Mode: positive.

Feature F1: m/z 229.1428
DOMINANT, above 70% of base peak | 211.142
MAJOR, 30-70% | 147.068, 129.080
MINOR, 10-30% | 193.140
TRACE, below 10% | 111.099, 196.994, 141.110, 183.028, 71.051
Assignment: Composition C12H21O4+; not identified further. A better scan would help confirm this. Some main peaks are unassigned, so the spectrum may be mixed. Elutes at 1.4 min.

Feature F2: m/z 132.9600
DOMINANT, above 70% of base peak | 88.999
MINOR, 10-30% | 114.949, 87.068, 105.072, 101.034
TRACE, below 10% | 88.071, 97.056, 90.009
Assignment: Likely inorganic or metal-containing ion. A better scan would help confirm this. Estimated probability 0.78. Elutes at 1.4 min.

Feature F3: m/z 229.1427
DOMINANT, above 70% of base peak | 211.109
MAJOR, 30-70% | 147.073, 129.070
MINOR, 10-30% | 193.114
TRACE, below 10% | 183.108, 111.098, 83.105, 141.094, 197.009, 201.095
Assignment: Ion formula probably C12H21O4+. A better scan would help confirm this. Some main peaks are unassigned, so the spectrum may be mixed. Elutes at 1.4 min.

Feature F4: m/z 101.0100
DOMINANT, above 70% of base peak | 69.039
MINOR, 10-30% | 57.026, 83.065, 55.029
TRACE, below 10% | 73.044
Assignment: Likely inorganic or metal-containing ion. A better scan would help confirm this. Estimated probability 0.78. Elutes at 1.5 min.

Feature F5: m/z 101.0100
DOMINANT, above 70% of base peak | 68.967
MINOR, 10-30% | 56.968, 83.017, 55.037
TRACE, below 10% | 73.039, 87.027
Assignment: Likely inorganic or metal-containing ion. A better scan would help confirm this. Estimated probability 0.78. Elutes at 1.5 min.

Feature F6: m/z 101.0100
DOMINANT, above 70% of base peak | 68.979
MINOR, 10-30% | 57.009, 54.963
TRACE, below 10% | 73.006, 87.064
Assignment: Likely inorganic or metal-containing ion. A better scan would help confirm this. Estimated probability 0.78. Elutes at 1.5 min.

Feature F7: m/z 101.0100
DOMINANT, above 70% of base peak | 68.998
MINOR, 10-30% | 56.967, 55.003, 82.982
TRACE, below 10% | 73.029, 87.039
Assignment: Likely inorganic or metal-containing ion. A better scan would help confirm this. Estimated probability 0.75. Elutes at 1.5 min.

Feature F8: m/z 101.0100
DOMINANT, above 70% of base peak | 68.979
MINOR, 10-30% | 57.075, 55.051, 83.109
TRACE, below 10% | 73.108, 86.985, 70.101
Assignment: Likely inorganic or metal-containing ion. A better scan would help confirm this. Estimated probability 0.78. Elutes at 1.5 min.

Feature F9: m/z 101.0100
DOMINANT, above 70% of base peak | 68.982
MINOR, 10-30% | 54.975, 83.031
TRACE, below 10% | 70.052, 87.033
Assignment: Likely inorganic or metal-containing ion. Estimated probability 0.80. Elutes at 1.6 min.

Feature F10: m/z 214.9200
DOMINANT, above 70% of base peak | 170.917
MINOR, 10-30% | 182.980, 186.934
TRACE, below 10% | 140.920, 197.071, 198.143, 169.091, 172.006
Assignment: Likely inorganic or metal-containing ion. Estimated probability 0.80. Elutes at 1.6 min.

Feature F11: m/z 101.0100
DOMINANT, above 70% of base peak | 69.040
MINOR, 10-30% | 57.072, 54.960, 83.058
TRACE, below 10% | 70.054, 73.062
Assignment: Likely inorganic or metal-containing ion. A better scan would help confirm this. Estimated probability 0.78. Elutes at 1.6 min.

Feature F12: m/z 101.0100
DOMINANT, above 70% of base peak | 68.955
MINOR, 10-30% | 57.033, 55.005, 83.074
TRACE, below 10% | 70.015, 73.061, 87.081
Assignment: Likely inorganic or metal-containing ion. A better scan would help confirm this. Estimated probability 0.78. Elutes at 1.6 min.

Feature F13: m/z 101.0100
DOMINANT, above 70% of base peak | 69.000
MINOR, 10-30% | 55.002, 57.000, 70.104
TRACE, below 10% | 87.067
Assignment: Likely inorganic or metal-containing ion. A better scan would help confirm this. Estimated probability 0.78. Elutes at 1.6 min.

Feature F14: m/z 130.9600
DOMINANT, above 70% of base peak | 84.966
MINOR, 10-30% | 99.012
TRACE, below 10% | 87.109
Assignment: Likely inorganic or metal-containing ion. A better scan would help confirm this. Estimated probability 0.78. Elutes at 1.7 min.

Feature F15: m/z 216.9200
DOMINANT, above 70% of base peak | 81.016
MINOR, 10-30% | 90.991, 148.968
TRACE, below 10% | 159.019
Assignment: Likely inorganic or metal-containing ion. A better scan would help confirm this. Estimated probability 0.78. Elutes at 1.7 min.

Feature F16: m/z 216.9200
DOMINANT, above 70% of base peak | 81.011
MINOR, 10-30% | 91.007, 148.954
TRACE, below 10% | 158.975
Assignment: Likely inorganic or metal-containing ion. A better scan would help confirm this. Estimated probability 0.78. Elutes at 1.7 min.

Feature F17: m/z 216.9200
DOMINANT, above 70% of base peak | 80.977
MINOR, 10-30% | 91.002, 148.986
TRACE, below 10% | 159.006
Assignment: Likely inorganic or metal-containing ion. A better scan would help confirm this. Estimated probability 0.78. Elutes at 1.7 min.

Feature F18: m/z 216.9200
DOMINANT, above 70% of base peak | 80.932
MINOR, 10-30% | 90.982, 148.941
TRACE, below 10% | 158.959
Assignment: Likely inorganic or metal-containing ion. Estimated probability 0.80. Elutes at 1.8 min.

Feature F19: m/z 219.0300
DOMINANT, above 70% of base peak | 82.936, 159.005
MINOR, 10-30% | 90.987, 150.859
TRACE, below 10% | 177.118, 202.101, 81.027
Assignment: Likely inorganic or metal-containing ion. A better scan would help confirm this. Estimated probability 0.78. Elutes at 1.8 min.

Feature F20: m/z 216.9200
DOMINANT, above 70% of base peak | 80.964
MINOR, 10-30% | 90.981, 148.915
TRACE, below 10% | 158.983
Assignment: Likely inorganic or metal-containing ion. A better scan would help confirm this. Estimated probability 0.78. Elutes at 1.8 min.

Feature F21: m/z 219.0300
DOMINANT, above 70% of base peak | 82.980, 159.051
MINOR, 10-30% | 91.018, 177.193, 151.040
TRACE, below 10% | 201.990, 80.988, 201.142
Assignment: Likely inorganic or metal-containing ion. A better scan would help confirm this. Estimated probability 0.78. Elutes at 1.8 min.

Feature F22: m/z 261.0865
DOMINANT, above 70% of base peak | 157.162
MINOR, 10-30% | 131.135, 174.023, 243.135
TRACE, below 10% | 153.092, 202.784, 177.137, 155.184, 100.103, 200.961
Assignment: Composition C8H18N2NaO4S+; not identified further. A better scan would help confirm this. Some main peaks are unassigned, so the spectrum may be mixed. Elutes at 1.8 min.

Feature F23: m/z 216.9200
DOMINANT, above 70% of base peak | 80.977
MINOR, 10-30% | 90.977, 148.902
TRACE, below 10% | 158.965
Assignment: Likely inorganic or metal-containing ion. Estimated probability 0.65. Elutes at 1.8 min.

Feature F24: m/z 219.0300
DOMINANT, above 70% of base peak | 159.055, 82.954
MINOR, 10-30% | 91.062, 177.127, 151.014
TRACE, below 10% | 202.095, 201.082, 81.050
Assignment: Likely inorganic or metal-containing ion. A better scan would help confirm this. Estimated probability 0.78. Elutes at 1.8 min.

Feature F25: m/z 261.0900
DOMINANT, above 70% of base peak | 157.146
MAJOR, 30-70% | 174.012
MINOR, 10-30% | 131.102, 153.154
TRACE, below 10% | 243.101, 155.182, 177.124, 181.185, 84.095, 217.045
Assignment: Composition C8H18N2NaO4S+; not identified further. A better scan would help confirm this. Some main peaks are unassigned, so the spectrum may be mixed. Elutes at 1.8 min.

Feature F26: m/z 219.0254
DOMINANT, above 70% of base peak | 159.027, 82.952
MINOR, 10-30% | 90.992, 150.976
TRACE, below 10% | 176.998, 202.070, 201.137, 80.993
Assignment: Likely inorganic or metal-containing ion. A better scan would help confirm this. Estimated probability 0.78. Elutes at 1.8 min.

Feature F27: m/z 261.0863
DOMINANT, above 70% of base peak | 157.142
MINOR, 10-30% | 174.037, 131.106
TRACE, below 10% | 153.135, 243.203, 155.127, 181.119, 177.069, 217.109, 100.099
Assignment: Composition C8H18N2NaO4S+; not identified further. A better scan would help confirm this. Some main peaks are unassigned, so the spectrum may be mixed. Elutes at 1.8 min.

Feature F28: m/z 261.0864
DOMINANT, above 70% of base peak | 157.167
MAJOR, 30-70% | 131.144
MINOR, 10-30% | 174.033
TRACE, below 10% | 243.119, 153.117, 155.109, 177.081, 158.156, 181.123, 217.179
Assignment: Composition C8H18N2NaO4S+; not identified further. A better scan would help confirm this. Some main peaks are unassigned, so the spectrum may be mixed. Elutes at 1.8 min.

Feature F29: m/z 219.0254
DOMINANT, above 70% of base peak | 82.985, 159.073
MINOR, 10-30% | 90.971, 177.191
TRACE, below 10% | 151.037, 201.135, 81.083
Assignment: Likely inorganic or metal-containing ion. A better scan would help confirm this. Estimated probability 0.78. Elutes at 1.8 min.

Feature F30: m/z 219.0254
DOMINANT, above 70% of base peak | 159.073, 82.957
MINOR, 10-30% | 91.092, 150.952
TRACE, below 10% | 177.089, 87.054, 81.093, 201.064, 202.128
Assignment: Likely inorganic or metal-containing ion. A better scan would help confirm this. Estimated probability 0.76. Elutes at 1.8 min.

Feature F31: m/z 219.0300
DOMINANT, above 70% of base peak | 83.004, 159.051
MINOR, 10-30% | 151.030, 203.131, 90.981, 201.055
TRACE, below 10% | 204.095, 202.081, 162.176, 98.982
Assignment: Likely inorganic or metal-containing ion. A better scan would help confirm this. Estimated probability 0.78. Elutes at 1.9 min.

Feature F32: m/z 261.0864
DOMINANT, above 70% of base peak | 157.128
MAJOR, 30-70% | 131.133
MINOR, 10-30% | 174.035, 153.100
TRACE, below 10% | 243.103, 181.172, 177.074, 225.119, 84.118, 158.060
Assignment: Composition C8H18N2NaO4S+; not identified further. A better scan would help confirm this. Some main peaks are unassigned, so the spectrum may be mixed. Elutes at 1.9 min.

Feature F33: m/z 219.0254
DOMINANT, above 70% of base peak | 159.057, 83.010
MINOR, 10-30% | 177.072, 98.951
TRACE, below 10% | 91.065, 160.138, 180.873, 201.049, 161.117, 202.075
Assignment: Likely inorganic or metal-containing ion. A better scan would help confirm this. Estimated probability 0.77. Elutes at 1.9 min.

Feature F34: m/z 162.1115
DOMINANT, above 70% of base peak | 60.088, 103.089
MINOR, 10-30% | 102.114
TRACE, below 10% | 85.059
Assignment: Composition C7H16NO3+; not identified further. A better scan would help confirm this. Some main peaks are unassigned, so the spectrum may be mixed. Elutes at 1.9 min.

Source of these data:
Organism: Homo sapiens
MS platform: LTQ Orbitrap Velos (Thermo Scientific)
Sample: material: maternal plasma
Project: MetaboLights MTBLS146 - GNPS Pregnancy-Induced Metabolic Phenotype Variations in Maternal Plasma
